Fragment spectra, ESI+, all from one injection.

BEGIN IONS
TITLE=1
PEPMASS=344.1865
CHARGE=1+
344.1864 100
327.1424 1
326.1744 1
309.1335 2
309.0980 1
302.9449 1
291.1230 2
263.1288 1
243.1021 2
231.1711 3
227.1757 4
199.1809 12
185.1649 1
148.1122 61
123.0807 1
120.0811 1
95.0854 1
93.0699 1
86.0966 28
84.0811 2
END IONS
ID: By mass alone: 148.1122 C10H14N+, 86.0966 C5H12N+. Observed at 4.2 min.

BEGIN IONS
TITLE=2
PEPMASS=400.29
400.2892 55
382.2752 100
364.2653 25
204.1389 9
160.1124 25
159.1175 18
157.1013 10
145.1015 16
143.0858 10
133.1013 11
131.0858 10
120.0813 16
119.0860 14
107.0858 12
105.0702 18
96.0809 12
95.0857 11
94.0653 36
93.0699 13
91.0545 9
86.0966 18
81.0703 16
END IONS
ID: By mass alone: 160.1124 C11H14N+, 159.1175 C12H15+, 157.1013 C12H13+, 145.1015 C11H13+, 143.0858 C11H11+, 133.1013 C10H13+, 131.0858 C10H11+, 120.0813 C8H10N+, 119.0860 C9H11+, 107.0858 C8H11+, 105.0702 C8H9+, 96.0809 C6H10N+, 95.0857 C7H11+, 94.0653 C6H8N+, 93.0699 C7H9+, 91.0545 C7H7+, 86.0966 C5H12N+, 81.0703 C6H9+. Observed at 4.1 min.

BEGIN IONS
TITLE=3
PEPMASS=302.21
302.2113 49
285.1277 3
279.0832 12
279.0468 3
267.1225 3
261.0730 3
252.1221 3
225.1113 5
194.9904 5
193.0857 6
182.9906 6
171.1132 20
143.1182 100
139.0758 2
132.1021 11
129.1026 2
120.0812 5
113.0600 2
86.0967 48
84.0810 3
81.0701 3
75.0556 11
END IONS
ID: By mass alone: 132.1021 C6H14NO2+, 86.0967 C5H12N+, 75.0556 C2H7N2O+. Observed at 4.1 min.

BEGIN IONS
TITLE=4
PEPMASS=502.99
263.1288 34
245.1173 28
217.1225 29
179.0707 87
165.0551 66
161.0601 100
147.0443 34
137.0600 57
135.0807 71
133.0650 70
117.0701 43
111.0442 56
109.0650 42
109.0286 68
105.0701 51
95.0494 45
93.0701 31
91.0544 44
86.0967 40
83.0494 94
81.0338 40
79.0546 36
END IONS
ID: By mass alone: 135.0807 C9H11O+, 117.0701 C9H9+, 111.0442 C6H7O2+, 109.0650 C7H9O+, 109.0286 C6H5O2+, 105.0701 C8H9+, 95.0494 C6H7O+, 93.0701 C7H9+, 91.0544 C7H7+, 86.0967 C5H12N+, 83.0494 C5H7O+, 81.0338 C5H5O+, 79.0546 C6H7+. Observed at 4.0 min.

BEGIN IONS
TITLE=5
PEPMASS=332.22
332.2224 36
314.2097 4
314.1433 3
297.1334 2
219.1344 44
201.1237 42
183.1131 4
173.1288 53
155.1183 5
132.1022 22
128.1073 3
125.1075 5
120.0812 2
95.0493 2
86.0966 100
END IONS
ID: By mass alone: 173.1288 C8H17N2O2+, 155.1183 C8H15N2O+, 132.1022 C6H14NO2+, 125.1075 C7H13N2+, 86.0966 C5H12N+. Observed at 4.2 min.

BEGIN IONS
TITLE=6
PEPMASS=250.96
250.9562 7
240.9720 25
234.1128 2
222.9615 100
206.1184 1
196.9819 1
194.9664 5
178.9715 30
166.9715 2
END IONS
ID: Likely inorganic or metal-containing ion. Observed at 4.0 min.

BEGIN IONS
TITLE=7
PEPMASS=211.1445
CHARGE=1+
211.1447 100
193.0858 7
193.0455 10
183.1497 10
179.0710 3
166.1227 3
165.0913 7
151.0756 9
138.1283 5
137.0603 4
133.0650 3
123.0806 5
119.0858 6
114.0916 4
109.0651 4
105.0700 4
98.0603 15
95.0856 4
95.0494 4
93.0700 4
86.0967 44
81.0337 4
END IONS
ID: By mass alone: 166.1227 C10H16NO+, 138.1283 C9H16N+, 137.0603 C8H9O2+, 123.0806 C8H11O+, 119.0858 C9H11+, 114.0916 C6H12NO+, 109.0651 C7H9O+, 105.0700 C8H9+, 98.0603 C5H8NO+, 95.0856 C7H11+, 95.0494 C6H7O+, 93.0700 C7H9+, 86.0967 C5H12N+, 81.0337 C5H5O+. Observed at 4.2 min.

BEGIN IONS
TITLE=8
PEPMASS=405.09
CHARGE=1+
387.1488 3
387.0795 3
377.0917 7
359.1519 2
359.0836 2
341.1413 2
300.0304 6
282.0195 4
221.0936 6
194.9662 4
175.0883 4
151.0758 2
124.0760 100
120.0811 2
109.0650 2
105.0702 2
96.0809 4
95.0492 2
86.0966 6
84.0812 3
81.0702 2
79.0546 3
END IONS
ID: By mass alone: 124.0760 C7H10NO+, 86.0966 C5H12N+. Observed at 4.1 min.

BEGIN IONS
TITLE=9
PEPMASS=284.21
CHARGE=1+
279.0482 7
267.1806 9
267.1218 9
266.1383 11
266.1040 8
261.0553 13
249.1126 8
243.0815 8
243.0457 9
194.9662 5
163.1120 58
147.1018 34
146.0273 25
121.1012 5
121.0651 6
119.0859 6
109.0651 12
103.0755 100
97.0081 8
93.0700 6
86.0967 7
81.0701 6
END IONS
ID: By mass alone: 119.0859 C9H11+, 93.0700 C7H9+, 86.0967 C5H12N+, 81.0701 C6H9+. Observed at 4.2 min.

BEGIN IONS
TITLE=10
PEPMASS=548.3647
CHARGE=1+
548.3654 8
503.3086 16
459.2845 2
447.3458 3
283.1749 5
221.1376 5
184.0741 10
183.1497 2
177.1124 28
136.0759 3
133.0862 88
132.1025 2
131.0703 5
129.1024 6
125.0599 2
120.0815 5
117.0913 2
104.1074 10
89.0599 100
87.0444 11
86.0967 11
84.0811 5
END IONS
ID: By mass alone: 133.0862 C6H13O3+, 131.0703 C6H11O3+, 129.1024 C6H13N2O+, 104.1074 C5H14NO+, 89.0599 C4H9O2+, 87.0444 C4H7O2+, 86.0967 C5H12N+. Observed at 4.3 min.

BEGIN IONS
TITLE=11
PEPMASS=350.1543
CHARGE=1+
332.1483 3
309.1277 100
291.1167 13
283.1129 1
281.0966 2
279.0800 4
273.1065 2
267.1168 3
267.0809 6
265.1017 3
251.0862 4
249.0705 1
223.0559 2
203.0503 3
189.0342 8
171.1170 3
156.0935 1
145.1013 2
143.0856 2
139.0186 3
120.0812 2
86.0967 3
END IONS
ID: Unassigned. Observed at 4.0 min.

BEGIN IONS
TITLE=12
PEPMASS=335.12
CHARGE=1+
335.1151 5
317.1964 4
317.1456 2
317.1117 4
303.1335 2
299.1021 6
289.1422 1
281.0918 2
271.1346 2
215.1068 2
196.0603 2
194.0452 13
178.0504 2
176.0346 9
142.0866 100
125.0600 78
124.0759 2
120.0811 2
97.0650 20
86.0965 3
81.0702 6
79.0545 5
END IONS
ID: By mass alone: 142.0866 C7H12NO2+, 125.0600 C7H9O2+, 97.0650 C6H9O+, 81.0702 C6H9+, 79.0545 C6H7+. Observed at 4.1 min.

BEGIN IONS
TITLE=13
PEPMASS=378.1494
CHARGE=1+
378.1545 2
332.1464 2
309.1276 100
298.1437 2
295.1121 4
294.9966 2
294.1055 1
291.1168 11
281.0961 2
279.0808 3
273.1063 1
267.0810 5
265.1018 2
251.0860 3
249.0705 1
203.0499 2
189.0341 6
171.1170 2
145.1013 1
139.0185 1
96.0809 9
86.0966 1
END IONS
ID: By mass alone: 96.0809 C6H10N+. Observed at 4.0 min.

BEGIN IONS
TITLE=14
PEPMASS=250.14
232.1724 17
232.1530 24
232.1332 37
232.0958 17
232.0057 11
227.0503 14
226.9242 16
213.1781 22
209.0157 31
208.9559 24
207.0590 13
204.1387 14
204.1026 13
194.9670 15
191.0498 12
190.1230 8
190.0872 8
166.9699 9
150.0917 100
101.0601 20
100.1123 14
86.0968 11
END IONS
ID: By mass alone: 101.0601 C5H9O2+, 100.1123 C6H14N+, 86.0968 C5H12N+. Observed at 3.9 min.

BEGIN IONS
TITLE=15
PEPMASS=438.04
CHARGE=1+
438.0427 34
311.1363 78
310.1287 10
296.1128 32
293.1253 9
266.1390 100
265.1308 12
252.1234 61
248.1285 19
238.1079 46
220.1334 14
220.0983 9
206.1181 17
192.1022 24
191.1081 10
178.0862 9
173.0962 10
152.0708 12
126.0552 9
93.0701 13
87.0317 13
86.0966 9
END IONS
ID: By mass alone: 152.0708 C8H10NO2+, 126.0552 C6H8NO2+, 93.0701 C7H9+, 86.0966 C5H12N+. Observed at 4.2 min.

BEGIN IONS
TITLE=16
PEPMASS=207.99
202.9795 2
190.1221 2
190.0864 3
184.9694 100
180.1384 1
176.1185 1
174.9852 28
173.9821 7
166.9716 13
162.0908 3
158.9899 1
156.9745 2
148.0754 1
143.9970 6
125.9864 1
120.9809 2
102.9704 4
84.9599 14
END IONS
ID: Likely inorganic or metal-containing ion. Observed at 4.0 min.

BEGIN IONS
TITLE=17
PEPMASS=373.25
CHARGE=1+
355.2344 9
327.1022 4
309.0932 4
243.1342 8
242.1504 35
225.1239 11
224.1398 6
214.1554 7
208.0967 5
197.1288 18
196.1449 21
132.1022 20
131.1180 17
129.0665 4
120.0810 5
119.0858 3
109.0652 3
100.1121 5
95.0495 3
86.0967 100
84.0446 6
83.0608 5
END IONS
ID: By mass alone: 132.1022 C6H14NO2+, 131.1180 C6H15N2O+, 86.0967 C5H12N+, 84.0446 C4H6NO+, 83.0608 C4H7N2+. Observed at 4.1 min.

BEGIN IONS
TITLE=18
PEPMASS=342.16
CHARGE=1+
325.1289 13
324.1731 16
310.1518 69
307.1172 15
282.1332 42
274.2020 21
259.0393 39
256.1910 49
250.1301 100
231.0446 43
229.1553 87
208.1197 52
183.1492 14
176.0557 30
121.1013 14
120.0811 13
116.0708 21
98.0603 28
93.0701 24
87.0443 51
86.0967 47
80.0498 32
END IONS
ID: By mass alone: 121.1013 C9H13+, 120.0811 C8H10N+, 116.0708 C5H10NO2+, 98.0603 C5H8NO+, 93.0701 C7H9+, 87.0443 C4H7O2+, 86.0967 C5H12N+, 80.0498 C5H6N+. Observed at 4.0 min.

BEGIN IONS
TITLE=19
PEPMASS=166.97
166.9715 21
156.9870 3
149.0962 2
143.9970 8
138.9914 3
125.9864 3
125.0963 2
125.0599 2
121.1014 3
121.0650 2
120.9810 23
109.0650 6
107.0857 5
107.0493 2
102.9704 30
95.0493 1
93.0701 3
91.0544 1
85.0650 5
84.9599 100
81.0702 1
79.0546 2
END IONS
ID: Likely inorganic or metal-containing ion. Observed at 4.2 min.

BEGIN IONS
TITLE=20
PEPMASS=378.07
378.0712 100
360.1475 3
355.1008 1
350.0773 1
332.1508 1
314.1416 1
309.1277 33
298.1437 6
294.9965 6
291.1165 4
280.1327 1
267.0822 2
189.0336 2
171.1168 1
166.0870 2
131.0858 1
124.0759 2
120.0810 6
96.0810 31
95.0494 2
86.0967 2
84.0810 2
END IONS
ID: By mass alone: 166.0870 C9H12NO2+, 124.0759 C7H10NO+, 120.0810 C8H10N+, 96.0810 C6H10N+, 86.0967 C5H12N+, 84.0810 C5H10N+. Observed at 4.0 min.

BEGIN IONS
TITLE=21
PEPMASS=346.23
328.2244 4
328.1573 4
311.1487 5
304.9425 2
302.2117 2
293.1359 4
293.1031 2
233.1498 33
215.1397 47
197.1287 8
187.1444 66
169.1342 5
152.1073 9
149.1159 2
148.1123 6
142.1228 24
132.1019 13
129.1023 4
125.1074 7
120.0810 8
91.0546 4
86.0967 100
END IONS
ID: By mass alone: 148.1123 C10H14N+, 142.1228 C8H16NO+, 132.1019 C6H14NO2+, 125.1074 C7H13N2+, 120.0810 C8H10N+, 86.0967 C5H12N+. Observed at 4.2 min.

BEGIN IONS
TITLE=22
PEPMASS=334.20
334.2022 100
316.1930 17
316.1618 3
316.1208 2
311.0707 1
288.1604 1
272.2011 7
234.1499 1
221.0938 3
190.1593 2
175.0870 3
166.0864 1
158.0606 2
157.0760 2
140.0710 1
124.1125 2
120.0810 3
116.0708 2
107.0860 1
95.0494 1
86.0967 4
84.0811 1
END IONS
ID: By mass alone: 157.0760 C10H9N2+, 140.0710 C7H10NO2+, 124.1125 C8H14N+, 120.0810 C8H10N+, 116.0708 C5H10NO2+, 107.0860 C8H11+, 95.0494 C6H7O+, 86.0967 C5H12N+, 84.0811 C5H10N+. Observed at 4.1 min.

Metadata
Study organism: Pseudonitzschia
MS platform: Q-Exactive
Study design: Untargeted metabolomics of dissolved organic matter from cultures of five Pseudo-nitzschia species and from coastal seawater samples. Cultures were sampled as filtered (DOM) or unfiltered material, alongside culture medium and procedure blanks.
Run details: material: coastal seawater dissolved organic matter; extract: unfiltered; setting: coastal seawater site
Data set: Pseudonitzschia Metabolomes
Accession: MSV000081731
